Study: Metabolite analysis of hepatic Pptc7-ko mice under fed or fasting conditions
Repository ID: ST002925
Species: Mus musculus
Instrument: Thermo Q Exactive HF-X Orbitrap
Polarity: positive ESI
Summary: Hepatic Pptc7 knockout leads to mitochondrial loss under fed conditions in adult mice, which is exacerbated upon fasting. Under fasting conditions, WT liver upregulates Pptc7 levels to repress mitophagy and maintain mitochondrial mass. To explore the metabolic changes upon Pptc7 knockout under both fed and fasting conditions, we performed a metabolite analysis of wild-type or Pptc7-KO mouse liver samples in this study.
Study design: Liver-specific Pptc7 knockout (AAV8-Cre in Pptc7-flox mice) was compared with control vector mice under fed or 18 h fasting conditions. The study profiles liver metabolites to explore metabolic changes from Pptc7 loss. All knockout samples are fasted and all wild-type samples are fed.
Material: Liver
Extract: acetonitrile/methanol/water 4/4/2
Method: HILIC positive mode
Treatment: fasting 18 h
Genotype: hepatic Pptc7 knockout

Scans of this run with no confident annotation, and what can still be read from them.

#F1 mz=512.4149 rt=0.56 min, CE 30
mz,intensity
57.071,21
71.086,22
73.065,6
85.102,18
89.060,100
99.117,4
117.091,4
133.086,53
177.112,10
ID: [M+NH4]+ of C26H54O8; a weak lead is Dodecylheptaglycol, CCCCCCCCCCCCOCCOCCOCCOCCOCCOCCOCCO or something close to it. Likely class: Organooxygen compounds.
Peaks:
- 57.071: C4H9+
- 71.086: C5H11+
- 73.065: C4H9O+
- 85.102: C6H13+
- 89.060: C4H9O2+
- 99.117: C7H15+
- 117.091: C6H13O2+
- 133.086: C6H13O3+
- 177.112: C8H17O4+
Ranked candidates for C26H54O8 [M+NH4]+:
- Dodecylheptaglycol, CCCCCCCCCCCCOCCOCCOCCOCCOCCOCCOCCO: 53%
- not listed: 47%

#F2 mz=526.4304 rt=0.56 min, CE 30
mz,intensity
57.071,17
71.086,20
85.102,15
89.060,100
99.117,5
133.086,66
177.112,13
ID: [M+NH4]+ of C27H56O8; a weak lead is CCCCCCCCCCCCCOCCOCCOCCOCCOCCOCCOCCO or something close to it. Likely class: Organooxygen compounds.
Peaks:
- 57.071: C4H9+
- 71.086: C5H11+
- 85.102: C6H13+
- 99.117: C7H15+
Ranked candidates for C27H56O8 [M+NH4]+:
- CCCCCCCCCCCCCOCCOCCOCCOCCOCCOCCOCCO: 69%
- CC(C)CCCCCCCCCCOCCOCCOCCOCCOCCOCCOCCO: 4%
- not listed: 27%

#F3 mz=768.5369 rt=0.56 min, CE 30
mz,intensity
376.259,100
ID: Likely CC(C)(C)C(=O)Nc1cc(NC(=O)C(C)(C)C)cc(NC(=O)C(C)(C)C)c1 (C21H33N3O3, [2M+NH4]+). Another ion of the same compound would help confirm this.
Peaks:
- 376.259: C21H34N3O3+

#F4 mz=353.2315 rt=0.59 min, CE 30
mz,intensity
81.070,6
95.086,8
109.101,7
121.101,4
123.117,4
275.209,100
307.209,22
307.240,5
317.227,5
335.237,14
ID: Best ion formula, uncertain: C20H33O5+. This spectrum alone may not be enough to confirm it. Much of the strong signal is not assigned to this ion. The spectrum may be mixed.

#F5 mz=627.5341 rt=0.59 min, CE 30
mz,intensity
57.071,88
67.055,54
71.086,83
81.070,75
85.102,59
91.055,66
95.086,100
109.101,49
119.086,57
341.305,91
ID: Best ion formula, uncertain: C41H71O4+.
Peaks:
- 57.071: C4H9+
- 67.055: C5H7+
- 71.086: C5H11+
- 81.070: C6H9+
- 85.102: C6H13+
- 91.055: C7H7+
- 95.086: C7H11+
- 109.101: C8H13+
- 119.086: C9H11+
- 341.305: C21H41O3+

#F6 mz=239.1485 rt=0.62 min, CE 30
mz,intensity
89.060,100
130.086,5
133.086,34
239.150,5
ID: Likely pentaethylene glycol, OCCOCCOCCOCCOCCO (C10H22O6, [M+H]+). Likely class: Organooxygen compounds.
Peaks:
- 89.060: C4H9O2+ from *CCOCCO
- 133.086: C6H13O3+ from *CCOCCOCCO
- 239.150: C10H23O6+ precursor
Ranked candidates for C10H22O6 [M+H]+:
- pentaethylene glycol, OCCOCCOCCOCCOCCO: 90%
- not listed: 10%

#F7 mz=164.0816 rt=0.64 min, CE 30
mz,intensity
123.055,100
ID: Ion formula C8H10N3O+; adduct and structure open.
Peaks:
- 123.055: C6H7N2O+

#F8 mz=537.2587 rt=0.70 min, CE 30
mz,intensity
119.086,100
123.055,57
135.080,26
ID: Formula candidates: C30H37N2O7+ (score 0.83, explains 100%). If right, neutral C30H36N2O7, [M+H]+. Assuming C30H37N2O7+: peaks explained: 135.080 C9H11O+, 123.055 C6H7N2O+, 119.086 C9H11+.

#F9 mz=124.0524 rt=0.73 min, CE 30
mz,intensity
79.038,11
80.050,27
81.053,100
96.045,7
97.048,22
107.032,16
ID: Low-mass fragments fit 96.045 C5H6NO+, 80.050 C5H6N+. The spectrum may be mixed.

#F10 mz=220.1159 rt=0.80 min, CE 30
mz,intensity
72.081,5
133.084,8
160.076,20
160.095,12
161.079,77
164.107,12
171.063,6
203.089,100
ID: Neutral losses: NH3 to 203.089, C2H4O2 to 160.095.

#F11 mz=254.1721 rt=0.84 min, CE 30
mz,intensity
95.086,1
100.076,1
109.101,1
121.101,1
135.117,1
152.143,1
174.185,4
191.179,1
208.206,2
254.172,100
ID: Low-mass fragments fit 174.185 C10H24NO+, 100.076 C5H10NO+.

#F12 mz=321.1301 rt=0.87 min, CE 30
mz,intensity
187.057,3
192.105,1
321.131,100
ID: Best ion formula, uncertain: C12H26KO7+. Another ion of the same compound would help confirm this.

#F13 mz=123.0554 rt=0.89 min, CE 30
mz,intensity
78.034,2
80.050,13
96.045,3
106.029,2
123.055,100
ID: Likely Nicotinamide, NC(=O)c1cccnc1 or a close isomer (C6H6N2O, [M+H]+). Likely class: Pyridines and derivatives.
Peaks:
- 78.034: C5H4N+
- 80.050: C5H6N+
- 96.045: C5H6NO+
- 106.029: C6H4NO+
- 123.055: C6H7N2O+ precursor
Ranked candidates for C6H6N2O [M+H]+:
- Nicotinamide, NC(=O)c1cccnc1: 45%
- not listed: 55%

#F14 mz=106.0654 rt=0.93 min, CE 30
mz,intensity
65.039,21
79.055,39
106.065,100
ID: Best ion formula, uncertain: C7H8N+.
Peaks:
- 65.039: C5H5+
- 79.055: C6H7+
- 106.065: C7H8N+ precursor

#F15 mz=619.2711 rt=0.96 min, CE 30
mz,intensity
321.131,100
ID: Best ion formula, uncertain: C30H44NaO12+. A better scan would help confirm this.
Peaks:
- 321.131: C15H22NaO6+

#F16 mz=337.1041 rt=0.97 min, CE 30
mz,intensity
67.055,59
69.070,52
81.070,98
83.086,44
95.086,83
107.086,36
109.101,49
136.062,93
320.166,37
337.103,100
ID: Ion C18H18NaO5+, likely [M+Na]+ of C18H18O5; structure open.
Peaks:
- 67.055: C5H7+
- 69.070: C5H9+
- 81.070: C6H9+
- 83.086: C6H11+
- 95.086: C7H11+
- 107.086: C8H11+
- 109.101: C8H13+
- 337.103: C18H18NaO5+ precursor

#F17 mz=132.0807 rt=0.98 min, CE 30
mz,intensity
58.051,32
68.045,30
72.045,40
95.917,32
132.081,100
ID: Best ion formula, uncertain: C9H10N+. A better scan would help confirm this. Much of the strong signal is not assigned to this ion.

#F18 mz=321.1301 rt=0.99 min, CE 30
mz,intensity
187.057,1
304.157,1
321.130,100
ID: Best ion formula, uncertain: C12H26KO7+. Another ion of the same compound would help confirm this.

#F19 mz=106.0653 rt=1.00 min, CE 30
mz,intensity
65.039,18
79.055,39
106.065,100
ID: Best ion formula, uncertain: C7H8N+.
Peaks:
- 65.039: C5H5+
- 79.055: C6H7+
- 106.065: C7H8N+ precursor

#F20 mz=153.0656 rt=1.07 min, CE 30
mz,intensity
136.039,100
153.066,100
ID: Ion C7H9N2O2+, likely [M+H]+ of C7H8N2O2; structure open.
Peaks:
- 136.039: C7H6NO2+
- 153.066: C7H9N2O2+ precursor
Ranked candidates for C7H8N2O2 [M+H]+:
- N1-Methyl-4-pyridone-3-carboxamide, Cn1ccc(=O)c(C(N)=O)c1: 38%
- 2,5-dihydroxybenzenecarboximidamide, N=C(N)c1cc(O)ccc1O: 3%
- not listed: 59%

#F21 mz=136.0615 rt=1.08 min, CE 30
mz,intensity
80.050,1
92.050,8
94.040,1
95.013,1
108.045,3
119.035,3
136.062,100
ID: Ion formula C5H6N5+; adduct and structure open.

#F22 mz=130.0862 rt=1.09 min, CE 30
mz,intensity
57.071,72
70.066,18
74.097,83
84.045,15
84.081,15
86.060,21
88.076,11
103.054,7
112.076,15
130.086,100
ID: Ion C6H12NO2+, likely [M+H]+ of C6H11NO2; structure open. The spectrum may be mixed.
Peaks:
- 57.071: C4H9+
- 70.066: C4H8N+
- 74.097: C4H12N+
- 84.045: C4H6NO+
- 84.081: C5H10N+
- 86.060: C4H8NO+
- 88.076: C4H10NO+
- 112.076: C6H10NO+
- 130.086: C6H12NO2+ precursor
Ranked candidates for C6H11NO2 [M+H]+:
- Pipecolic acid, O=C(O)C1CCCCN1: 18%
- N-(2-methylpropyl)-2-oxoacetamide, CC(C)CNC(=O)C=O: 4%
- not listed: 78%

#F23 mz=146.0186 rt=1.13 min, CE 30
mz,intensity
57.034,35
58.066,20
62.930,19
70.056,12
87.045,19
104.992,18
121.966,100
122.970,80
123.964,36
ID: Likely inorganic or metal-containing ion.

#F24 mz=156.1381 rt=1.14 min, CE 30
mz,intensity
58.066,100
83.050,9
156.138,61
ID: Likely Triacetonamine, CC1(C)CC(=O)CC(C)(C)N1 (C9H17NO, [M+H]+). Likely class: Piperidines.
Peaks:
- 58.066: C3H8N+
- 83.050: C5H7O+
- 156.138: C9H18NO+ precursor
Ranked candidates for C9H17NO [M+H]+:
- Triacetonamine, CC1(C)CC(=O)CC(C)(C)N1: 86%
- not listed: 14%

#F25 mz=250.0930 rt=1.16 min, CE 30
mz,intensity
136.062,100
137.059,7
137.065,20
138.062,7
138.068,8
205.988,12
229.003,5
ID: Ion formula C10H12N5O3+; adduct and structure open.
Peaks:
- 136.062: C5H6N5+
Ranked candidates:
- Adenosine, Nc1ncnc2c1ncn2C1OC(CO)C(O)C1O as [M+H-H2O]+: 30%
- Nc1ncnc2c1ncn2C1OC(CO)C=C1O as [M+H]+: 6%
- Nc1ncnc2c1ncn2C1C=C(O)C(CO)O1 as [M+H]+ (in silico): 4%
- not listed: 60%

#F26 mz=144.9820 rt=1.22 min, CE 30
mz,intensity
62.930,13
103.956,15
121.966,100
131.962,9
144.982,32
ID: Likely inorganic or metal-containing ion.

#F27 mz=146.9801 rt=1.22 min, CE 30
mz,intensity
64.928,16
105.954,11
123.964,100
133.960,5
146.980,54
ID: Probably not a sample metabolite as such: magnesium adduct ion, MgC2H4N2O2Cl+.

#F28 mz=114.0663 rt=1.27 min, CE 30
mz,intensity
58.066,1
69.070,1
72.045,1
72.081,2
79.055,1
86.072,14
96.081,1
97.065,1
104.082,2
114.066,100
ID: [M+H]+ of C4H7N3O; a weak lead is Creatinine, CN1CC(=O)NC1=N or something close to it. Likely class: Carboxylic acids and derivatives.
Peaks:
- 58.066: C3H8N+
- 72.045: C3H6NO+
- 86.072: C3H8N3+
- 114.066: C4H8N3O+ precursor
Ranked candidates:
- Creatinine, CN1CC(=O)NC1=N as [M+H]+: 27%
- Creatine, CN(CC(=O)O)C(=N)N as [M+H-H2O]+: 7%
- not listed: 66%

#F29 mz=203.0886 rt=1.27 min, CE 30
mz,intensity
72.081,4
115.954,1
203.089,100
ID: Ion formula C7H16NaO5+; adduct and structure open. Another ion of the same compound would help confirm this.

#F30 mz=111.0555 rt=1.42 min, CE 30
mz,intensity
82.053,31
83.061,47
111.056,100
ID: [M+H]+ of C5H6N2O; best candidate, uncertain: Imidazole-4-acetaldehyde, O=CCc1c[nH]cn1. Likely class: Azoles.
Peaks:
- 83.061: C4H7N2+
- 111.056: C5H7N2O+ precursor
Ranked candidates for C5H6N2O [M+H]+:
- Imidazole-4-acetaldehyde, O=CCc1c[nH]cn1: 59%
- not listed: 41%
